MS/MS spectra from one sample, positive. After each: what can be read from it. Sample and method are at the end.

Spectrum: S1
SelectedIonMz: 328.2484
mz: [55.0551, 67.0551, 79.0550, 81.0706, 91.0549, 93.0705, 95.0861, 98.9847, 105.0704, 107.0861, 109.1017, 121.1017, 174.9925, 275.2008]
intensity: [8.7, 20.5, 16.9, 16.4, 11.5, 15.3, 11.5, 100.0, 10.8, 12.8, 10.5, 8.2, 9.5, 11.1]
label: ["C4H7+", "C5H7+", "C6H7+", "C6H9+", "C7H7+", "C7H9+", "C7H11+", null, "C8H9+", "C8H11+", "C8H13+", "C9H13+", null, "C18H27O2+ (loss of 2 H2O + NH3)"]
Assignment: Likely formula C18H30O4 ([M+NH4]+, ion C18H34NO4+). CE 27.5.

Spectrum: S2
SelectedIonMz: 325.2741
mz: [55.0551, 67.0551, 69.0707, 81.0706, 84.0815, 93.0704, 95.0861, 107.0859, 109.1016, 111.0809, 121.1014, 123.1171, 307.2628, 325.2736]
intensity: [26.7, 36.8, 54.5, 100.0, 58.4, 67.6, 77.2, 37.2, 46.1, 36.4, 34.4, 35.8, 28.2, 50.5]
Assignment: Low-mass fragments fit 123.1171 C9H15+, 121.1014 C9H13+, 111.0809 C7H11O+, 109.1016 C8H13+, 107.0859 C8H11+, 95.0861 C7H11+, 93.0704 C7H9+, 84.0815 C5H10N+, 81.0706 C6H9+. Commonly read as 84.0815 (lysine or pipecolate immonium), though other structures fit. CE 27.5.

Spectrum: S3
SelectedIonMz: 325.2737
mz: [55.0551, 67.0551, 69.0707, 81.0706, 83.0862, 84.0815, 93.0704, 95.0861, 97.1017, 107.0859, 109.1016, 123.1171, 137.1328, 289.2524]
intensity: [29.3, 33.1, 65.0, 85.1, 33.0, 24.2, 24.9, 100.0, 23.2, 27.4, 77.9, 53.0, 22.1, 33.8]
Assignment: Neutral losses: 2 H2O to 289.2524. Low-mass fragments fit 137.1328 C10H17+, 123.1171 C9H15+, 109.1016 C8H13+, 107.0859 C8H11+, 97.1017 C7H13+, 95.0861 C7H11+, 93.0704 C7H9+, 84.0815 C5H10N+, 83.0862 C6H11+, 81.0706 C6H9+. Commonly read as 84.0815 (lysine or pipecolate immonium), though other structures fit. CE 27.5.

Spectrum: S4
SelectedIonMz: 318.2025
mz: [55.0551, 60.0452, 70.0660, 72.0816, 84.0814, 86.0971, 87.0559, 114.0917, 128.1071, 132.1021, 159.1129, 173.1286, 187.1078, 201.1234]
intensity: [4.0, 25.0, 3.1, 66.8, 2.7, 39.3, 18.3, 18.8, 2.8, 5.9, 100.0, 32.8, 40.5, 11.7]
label: ["C4H7+", "C2H6NO+", null, "C4H10N+", null, "C5H12N+", "C3H7N2O+", "C6H12NO+", null, "C6H14NO2+", "C7H15N2O2+", "C8H17N2O2+", "C8H15N2O3+", "C9H17N2O3+"]
Assignment: Tentatively Ser-Val-Leu, CC(C)CC(NC(=O)C(NC(=O)C(N)CO)C(C)C)C(=O)O or a related isomer (C14H27N3O5, [M+H]+). Class: Carboxylic acids and derivatives. CE 27.5.
Ranked candidates for C14H27N3O5 [M+H]+: Ser-Val-Ile, CCC(C)C(NC(=O)C(NC(=O)C(N)CO)C(C)C)C(=O)O, p=0.20; Ser-Val-Leu, CC(C)CC(NC(=O)C(NC(=O)C(N)CO)C(C)C)C(=O)O, p=0.15; Ser-Leu-Val, CC(C)CC(NC(=O)C(N)CO)C(=O)NC(C(=O)O)C(C)C, p=0.07; other, p=0.58

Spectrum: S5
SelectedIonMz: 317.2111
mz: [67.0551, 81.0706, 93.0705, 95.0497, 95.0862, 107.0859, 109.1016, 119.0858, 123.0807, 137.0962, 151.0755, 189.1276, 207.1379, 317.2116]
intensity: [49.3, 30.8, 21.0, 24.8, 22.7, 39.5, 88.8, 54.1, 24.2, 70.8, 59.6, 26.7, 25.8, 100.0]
label: ["C5H7+", "C6H9+", "C7H9+", "C6H7O+", "C7H11+", "C8H11+", "C8H13+", "C9H11+", "C8H11O+", "C9H13O+", "C9H11O2+", "C13H17O+", "C13H19O2+", "precursor"]
Assignment: Likely formula C20H28O3 ([M+H]+, ion C20H29O3+). CE 27.5.
Ranked candidates for C20H28O3 [M+H]+: hydroxyretinoate, CC(C=CC1=C(C)C(O)CCC1(C)C)=CC=CC(C)=CC(=O)O, p=0.18; CC(C=CC1=C(C)C(=O)C(O)CC1(C)C)=CC=CC(C)=CCO, p=0.07; CC(C=CC=C(C)C=CC(=O)C1(C)CC(O)CC1(C)C)=CC=O, p=0.05; CC(C=CC=C(C)C=CC12OC1(C)CC(O)CC2(C)C)=CC=O (in silico), p=0.03; other, p=0.67

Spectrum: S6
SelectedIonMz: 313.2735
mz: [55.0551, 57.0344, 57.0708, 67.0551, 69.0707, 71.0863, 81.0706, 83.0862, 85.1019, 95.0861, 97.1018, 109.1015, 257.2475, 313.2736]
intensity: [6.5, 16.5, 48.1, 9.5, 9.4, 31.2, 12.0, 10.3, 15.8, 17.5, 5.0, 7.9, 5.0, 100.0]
label: ["C4H7+", "C3H5O+", "C4H9+", "C5H7+", "C5H9+", "C5H11+", "C6H9+", "C6H11+", "C6H13+", "C7H11+", "C7H13+", "C8H13+", "C16H33O2+ (loss of C3H4O)", "precursor"]
Assignment: Likely the lipid MG 16:0 (C19H38O4, [M+H-H2O]+). CE 27.5.

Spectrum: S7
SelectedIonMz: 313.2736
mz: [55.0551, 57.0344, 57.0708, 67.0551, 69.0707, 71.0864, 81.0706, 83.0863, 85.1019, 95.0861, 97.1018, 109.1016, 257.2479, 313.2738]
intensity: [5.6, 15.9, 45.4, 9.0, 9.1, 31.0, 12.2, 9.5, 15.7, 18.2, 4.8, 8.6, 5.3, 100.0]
label: ["C4H7+", "C3H5O+", "C4H9+", "C5H7+", "C5H9+", "C5H11+", "C6H9+", "C6H11+", "C6H13+", "C7H11+", "C7H13+", "C8H13+", "C16H33O2+ (loss of C3H4O)", "precursor"]
Assignment: Likely the lipid MG 16:0 (C19H38O4, [M+H-H2O]+). CE 27.5.

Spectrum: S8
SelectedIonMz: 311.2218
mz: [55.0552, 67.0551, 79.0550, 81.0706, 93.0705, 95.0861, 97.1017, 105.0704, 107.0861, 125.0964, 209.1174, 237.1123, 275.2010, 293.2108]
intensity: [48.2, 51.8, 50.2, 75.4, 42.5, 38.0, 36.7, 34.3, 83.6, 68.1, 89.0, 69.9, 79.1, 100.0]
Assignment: Neutral losses: 2 H2O to 275.2010. Low-mass fragments fit 125.0964 C8H13O+, 107.0861 C8H11+, 105.0704 C8H9+, 97.1017 C7H13+, 95.0861 C7H11+, 93.0705 C7H9+, 81.0706 C6H9+, 79.0550 C6H7+. CE 27.5.

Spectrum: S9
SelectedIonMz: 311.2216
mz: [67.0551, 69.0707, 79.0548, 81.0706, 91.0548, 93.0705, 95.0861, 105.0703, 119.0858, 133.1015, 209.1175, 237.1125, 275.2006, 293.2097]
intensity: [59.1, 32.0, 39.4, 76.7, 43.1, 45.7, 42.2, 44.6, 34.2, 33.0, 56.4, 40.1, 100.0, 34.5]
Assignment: Neutral losses: 2 H2O to 275.2006. Low-mass fragments fit 133.1015 C10H13+, 119.0858 C9H11+, 105.0703 C8H9+, 95.0861 C7H11+, 93.0705 C7H9+, 91.0548 C7H7+, 81.0706 C6H9+, 79.0548 C6H7+. Commonly read as 91.0548 (benzyl or tropylium), though other structures fit. CE 27.5.

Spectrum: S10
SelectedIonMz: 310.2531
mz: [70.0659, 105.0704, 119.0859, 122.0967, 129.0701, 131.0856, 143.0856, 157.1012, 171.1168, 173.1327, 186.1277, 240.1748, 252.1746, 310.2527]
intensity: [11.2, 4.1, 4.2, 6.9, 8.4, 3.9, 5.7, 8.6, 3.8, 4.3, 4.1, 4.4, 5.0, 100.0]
label: ["C4H8N+", "C8H9+", "C9H11+", "C8H12N+", "C10H9+", "C10H11+", "C11H11+", "C12H13+", "C13H15+", "C13H17+", "C13H16N+", "C17H22N+ (loss of C5H10)", "C18H22N+ (loss of C4H10)", "precursor"]
Assignment: Tentative composition C22H32N+. CE 27.5.

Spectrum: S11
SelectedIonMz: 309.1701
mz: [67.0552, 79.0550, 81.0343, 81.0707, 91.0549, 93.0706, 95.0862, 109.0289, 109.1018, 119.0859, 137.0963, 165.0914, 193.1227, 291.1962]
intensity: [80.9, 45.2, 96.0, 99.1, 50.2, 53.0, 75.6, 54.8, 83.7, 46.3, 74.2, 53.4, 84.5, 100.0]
label: ["C5H7+", "C6H7+", "C5H5O+", "C6H9+", "C7H7+", "C7H9+", "C7H11+", "C6H5O2+", "C8H13+", "C9H11+", "C9H13O+", "C10H13O2+", "C12H17O2+", null]
Assignment: Ion formula C17H25O5+; adduct and structure open. CE 27.5.

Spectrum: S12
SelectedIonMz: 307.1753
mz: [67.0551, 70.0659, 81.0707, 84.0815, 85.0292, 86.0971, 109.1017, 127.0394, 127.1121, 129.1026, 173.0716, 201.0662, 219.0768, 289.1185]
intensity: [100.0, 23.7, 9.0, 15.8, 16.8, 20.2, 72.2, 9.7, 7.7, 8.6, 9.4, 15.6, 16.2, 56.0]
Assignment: Low-mass fragments fit 129.1026 C6H13N2O+, 127.1121 C8H15O+, 109.1017 C8H13+, 86.0971 C5H12N+, 85.0292 C4H5O2+, 84.0815 C5H10N+, 81.0707 C6H9+. Commonly read as 86.0971 (leucine or isoleucine immonium), 84.0815 (lysine or pipecolate immonium), though other structures fit. CE 27.5.

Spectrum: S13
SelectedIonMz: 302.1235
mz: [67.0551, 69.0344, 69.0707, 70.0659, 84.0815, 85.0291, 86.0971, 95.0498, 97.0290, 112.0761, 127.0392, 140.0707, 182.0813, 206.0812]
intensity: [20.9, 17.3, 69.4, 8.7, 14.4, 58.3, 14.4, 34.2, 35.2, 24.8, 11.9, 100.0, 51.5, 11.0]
label: ["C5H7+", "C4H5O+", "C5H9+", "C4H8N+", "C5H10N+", "C4H5O2+", "C5H12N+", "C6H7O+", "C5H5O2+", "C6H10NO+", "C6H7O3+", "C7H10NO2+", "C9H12NO3+", "C11H12NO3+ (loss of C2H8O4)"]
Assignment: Likely formula C13H19NO7 ([M+H]+, ion C13H20NO7+). CE 27.5.
Ranked candidates for C13H19NO7 [M+H]+: CCC1=C(C)C(=O)N(C2OC(CO)C(O)C(O)C2O)C1=O, p=0.39; other, p=0.61

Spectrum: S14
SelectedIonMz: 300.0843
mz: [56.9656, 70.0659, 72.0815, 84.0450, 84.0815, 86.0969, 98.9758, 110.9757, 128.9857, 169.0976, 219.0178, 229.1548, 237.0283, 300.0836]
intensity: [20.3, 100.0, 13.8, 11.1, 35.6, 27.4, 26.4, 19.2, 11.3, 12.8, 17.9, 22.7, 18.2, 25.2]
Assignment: Low-mass fragments fit 169.0976 C8H13N2O2+, 86.0969 C5H12N+, 84.0815 C5H10N+, 84.0450 C4H6NO+, 72.0815 C4H10N+. Commonly read as 86.0969 (leucine or isoleucine immonium), 84.0815 (lysine or pipecolate immonium), though other structures fit. CE 27.5.

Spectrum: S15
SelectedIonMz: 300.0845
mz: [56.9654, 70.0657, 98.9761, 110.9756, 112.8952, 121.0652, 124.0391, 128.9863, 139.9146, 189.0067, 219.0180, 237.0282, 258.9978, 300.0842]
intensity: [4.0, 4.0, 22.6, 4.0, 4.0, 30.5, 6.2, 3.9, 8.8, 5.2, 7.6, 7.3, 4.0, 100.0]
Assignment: Low-mass fragments fit 121.0652 C8H9O+, 70.0657 C4H8N+. CE 27.5.

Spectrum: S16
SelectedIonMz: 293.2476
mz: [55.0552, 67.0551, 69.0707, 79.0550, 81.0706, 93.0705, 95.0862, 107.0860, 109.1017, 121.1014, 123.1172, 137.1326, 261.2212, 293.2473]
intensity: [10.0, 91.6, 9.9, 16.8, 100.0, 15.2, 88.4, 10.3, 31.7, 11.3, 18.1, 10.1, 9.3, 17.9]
label: ["C4H7+", "C5H7+", "C5H9+", "C6H7+", "C6H9+", "C7H9+", "C7H11+", "C8H11+", "C8H13+", "C9H13+", "C9H15+", "C10H17+", "C18H29O+ (loss of CH4O)", "precursor"]
Assignment: Tentatively the lipid FA 18:3 methyl ester (C19H32O2, [M+H]+). CE 27.5.

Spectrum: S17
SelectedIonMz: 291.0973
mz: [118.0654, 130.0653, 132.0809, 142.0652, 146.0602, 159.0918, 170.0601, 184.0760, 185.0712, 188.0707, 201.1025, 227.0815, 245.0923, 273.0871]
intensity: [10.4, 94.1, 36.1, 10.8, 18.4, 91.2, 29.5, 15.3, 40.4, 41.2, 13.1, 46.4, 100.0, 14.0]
label: ["C8H8N+", "C9H8N+", "C9H10N+", "C10H8N+", "C9H8NO+", "C10H11N2+", "C11H8NO+", "C12H10NO+", "C11H9N2O+", "C11H10NO2+", "C12H13N2O+ (loss of C2H2O4)", "C13H11N2O2+ (loss of CH2O2 + H2O)", "C13H13N2O3+ (loss of CH2O2)", "C14H13N2O4+ (loss of H2O)"]
Assignment: Tentatively Malonyltryptophan, O=C(O)CC(=O)NC(Cc1c[nH]c2ccccc12)C(=O)O (C14H14N2O5, [M+H]+). Class: Carboxylic acids and derivatives. CE 27.5.
Ranked candidates for C14H14N2O5 [M+H]+: Malonyltryptophan, O=C(O)CC(=O)NC(Cc1c[nH]c2ccccc12)C(=O)O, p=0.68; other, p=0.32

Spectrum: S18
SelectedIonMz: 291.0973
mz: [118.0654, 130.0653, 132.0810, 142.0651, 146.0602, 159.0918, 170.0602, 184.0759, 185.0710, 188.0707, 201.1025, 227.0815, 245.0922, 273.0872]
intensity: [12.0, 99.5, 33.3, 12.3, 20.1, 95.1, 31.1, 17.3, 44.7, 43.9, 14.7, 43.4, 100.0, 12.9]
label: ["C8H8N+", "C9H8N+", "C9H10N+", "C10H8N+", "C9H8NO+", "C10H11N2+", "C11H8NO+", "C12H10NO+", "C11H9N2O+", "C11H10NO2+", "C12H13N2O+ (loss of C2H2O4)", "C13H11N2O2+ (loss of CH2O2 + H2O)", "C13H13N2O3+ (loss of CH2O2)", "C14H13N2O4+ (loss of H2O)"]
Assignment: Tentatively Malonyltryptophan, O=C(O)CC(=O)NC(Cc1c[nH]c2ccccc12)C(=O)O (C14H14N2O5, [M+H]+). Class: Carboxylic acids and derivatives. CE 27.5.
Ranked candidates for C14H14N2O5 [M+H]+: Malonyltryptophan, O=C(O)CC(=O)NC(Cc1c[nH]c2ccccc12)C(=O)O, p=0.68; other, p=0.32

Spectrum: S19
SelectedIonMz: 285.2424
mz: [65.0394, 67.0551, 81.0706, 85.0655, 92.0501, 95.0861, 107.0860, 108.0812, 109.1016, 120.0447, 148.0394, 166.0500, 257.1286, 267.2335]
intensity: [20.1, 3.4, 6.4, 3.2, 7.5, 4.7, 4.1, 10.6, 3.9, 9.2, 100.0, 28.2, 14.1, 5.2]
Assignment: Low-mass fragments fit 81.0706 C6H9+. CE 27.5.

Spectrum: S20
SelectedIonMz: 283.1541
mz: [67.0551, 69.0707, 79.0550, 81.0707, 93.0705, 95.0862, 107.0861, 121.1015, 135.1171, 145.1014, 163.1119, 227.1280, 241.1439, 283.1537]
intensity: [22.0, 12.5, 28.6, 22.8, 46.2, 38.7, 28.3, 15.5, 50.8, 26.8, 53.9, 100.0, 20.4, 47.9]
label: ["C5H7+", "C5H9+", "C6H7+", "C6H9+", "C7H9+", "C7H11+", "C8H11+", "C9H13+", "C10H15+", "C11H13+", "C11H15O+", "C12H19O4+ (loss of C3H4O)", "C13H21O4+ (loss of C2H2O)", "precursor"]
Assignment: Likely formula C15H22O5 ([M+H]+, ion C15H23O5+). CE 27.5.

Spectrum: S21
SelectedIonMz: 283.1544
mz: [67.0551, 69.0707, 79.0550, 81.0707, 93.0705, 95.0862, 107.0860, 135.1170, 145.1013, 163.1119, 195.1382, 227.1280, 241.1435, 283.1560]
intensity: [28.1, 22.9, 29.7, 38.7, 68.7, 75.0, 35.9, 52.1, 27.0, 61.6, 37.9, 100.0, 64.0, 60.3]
label: ["C5H7+", "C5H9+", "C6H7+", "C6H9+", "C7H9+", "C7H11+", "C8H11+", "C10H15+", "C11H13+", "C11H15O+", "C12H19O2+ (loss of C3H4O3)", "C12H19O4+ (loss of C3H4O)", "C13H21O4+ (loss of C2H2O)", "precursor"]
Assignment: Likely formula C15H22O5 ([M+H]+, ion C15H23O5+). CE 27.5.

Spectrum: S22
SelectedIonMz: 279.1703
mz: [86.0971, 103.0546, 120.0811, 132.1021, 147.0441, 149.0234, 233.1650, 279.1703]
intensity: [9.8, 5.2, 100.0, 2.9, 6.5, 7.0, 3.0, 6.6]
label: ["C5H12N+", "C8H7+", "C8H10N+", null, "C9H7O2+", "C8H5O3+", null, "precursor"]
Assignment: Tentatively H-Phe-Leu-OH, CC(C)CC(NC(=O)C(N)Cc1ccccc1)C(=O)O or a related isomer (C15H22N2O3, [M+H]+). Class: Carboxylic acids and derivatives. CE 27.5.

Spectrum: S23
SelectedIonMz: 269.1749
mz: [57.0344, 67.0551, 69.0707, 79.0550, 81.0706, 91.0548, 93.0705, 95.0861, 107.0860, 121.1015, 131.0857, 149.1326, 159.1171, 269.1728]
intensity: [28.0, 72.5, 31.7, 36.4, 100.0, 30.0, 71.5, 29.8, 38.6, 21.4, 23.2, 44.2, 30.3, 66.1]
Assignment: Low-mass fragments fit 149.1326 C11H17+, 121.1015 C9H13+, 107.0860 C8H11+, 95.0861 C7H11+, 93.0705 C7H9+, 91.0548 C7H7+, 81.0706 C6H9+, 79.0550 C6H7+. Commonly read as 91.0548 (benzyl or tropylium), though other structures fit. CE 27.5.

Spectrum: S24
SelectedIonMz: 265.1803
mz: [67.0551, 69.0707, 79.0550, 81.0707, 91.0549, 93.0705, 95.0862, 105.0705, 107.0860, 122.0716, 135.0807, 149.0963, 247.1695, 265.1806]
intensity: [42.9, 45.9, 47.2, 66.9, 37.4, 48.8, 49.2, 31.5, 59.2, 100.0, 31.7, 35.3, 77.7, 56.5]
label: ["C5H7+", "C5H9+", "C6H7+", "C6H9+", "C7H7+", "C7H9+", "C7H11+", "C8H9+", "C8H11+", null, "C9H11O+", "C10H13O+", "C16H23O2+ (loss of H2O)", "precursor"]
Assignment: Ion formula C16H25O3+; adduct and structure open. CE 27.5.

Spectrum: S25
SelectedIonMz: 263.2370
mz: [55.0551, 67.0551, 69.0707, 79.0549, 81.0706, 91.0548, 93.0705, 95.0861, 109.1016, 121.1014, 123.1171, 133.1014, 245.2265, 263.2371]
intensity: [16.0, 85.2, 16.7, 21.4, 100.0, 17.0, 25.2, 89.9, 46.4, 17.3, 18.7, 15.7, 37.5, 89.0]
label: ["C4H7+", "C5H7+", "C5H9+", "C6H7+", "C6H9+", "C7H7+", "C7H9+", "C7H11+", "C8H13+", "C9H13+", "C9H15+", "C10H13+", "C18H29+ (loss of H2O)", "precursor"]
Assignment: Ion formula C18H31O+; adduct and structure open. Class: Fatty Acyls. CE 27.5.

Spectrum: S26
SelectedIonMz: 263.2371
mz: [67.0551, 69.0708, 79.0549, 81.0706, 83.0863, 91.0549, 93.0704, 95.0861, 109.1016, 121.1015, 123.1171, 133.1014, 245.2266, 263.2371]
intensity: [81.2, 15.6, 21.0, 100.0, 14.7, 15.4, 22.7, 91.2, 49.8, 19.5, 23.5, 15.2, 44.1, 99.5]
label: ["C5H7+", "C5H9+", "C6H7+", "C6H9+", "C6H11+", "C7H7+", "C7H9+", "C7H11+", "C8H13+", "C9H13+", "C9H15+", "C10H13+", "C18H29+ (loss of H2O)", "precursor"]
Assignment: Ion formula C18H31O+; adduct and structure open. Class: Fatty Acyls. CE 27.5.

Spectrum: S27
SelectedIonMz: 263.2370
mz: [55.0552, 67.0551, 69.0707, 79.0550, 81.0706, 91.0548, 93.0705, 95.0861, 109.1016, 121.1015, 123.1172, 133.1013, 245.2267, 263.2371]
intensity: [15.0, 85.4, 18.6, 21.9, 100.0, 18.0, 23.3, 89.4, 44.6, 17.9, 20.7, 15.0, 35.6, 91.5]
label: ["C4H7+", "C5H7+", "C5H9+", "C6H7+", "C6H9+", "C7H7+", "C7H9+", "C7H11+", "C8H13+", "C9H13+", "C9H15+", "C10H13+", "C18H29+ (loss of H2O)", "precursor"]
Assignment: Ion formula C18H31O+; adduct and structure open. Class: Fatty Acyls. CE 27.5.

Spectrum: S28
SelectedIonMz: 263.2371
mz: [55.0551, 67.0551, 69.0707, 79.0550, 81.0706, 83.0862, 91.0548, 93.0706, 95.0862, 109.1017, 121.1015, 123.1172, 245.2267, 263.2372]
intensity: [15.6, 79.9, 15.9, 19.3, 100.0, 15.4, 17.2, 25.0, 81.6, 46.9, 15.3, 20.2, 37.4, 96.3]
label: ["C4H7+", "C5H7+", "C5H9+", "C6H7+", "C6H9+", "C6H11+", "C7H7+", "C7H9+", "C7H11+", "C8H13+", "C9H13+", "C9H15+", "C18H29+ (loss of H2O)", "precursor"]
Assignment: Ion formula C18H31O+; adduct and structure open. Class: Fatty Acyls. CE 27.5.

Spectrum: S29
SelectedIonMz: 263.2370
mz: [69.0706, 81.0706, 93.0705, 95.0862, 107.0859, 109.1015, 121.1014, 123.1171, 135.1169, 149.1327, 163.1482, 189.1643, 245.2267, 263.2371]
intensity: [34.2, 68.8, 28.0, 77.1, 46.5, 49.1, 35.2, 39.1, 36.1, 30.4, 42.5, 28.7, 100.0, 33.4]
label: ["C5H9+", "C6H9+", "C7H9+", "C7H11+", "C8H11+", "C8H13+", "C9H13+", "C9H15+", "C10H15+", "C11H17+", "C12H19+", "C14H21+ (loss of C4H10O)", "C18H29+ (loss of H2O)", "precursor"]
Assignment: Ion formula C18H31O+; adduct and structure open. Class: Fatty Acyls. CE 27.5.

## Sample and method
Study organism: Sedum alfredii
Mass spectrometer: Q Exactive
Data set: Reference metabolome of Sedum alfredii, several tissues, redundant spectra removed
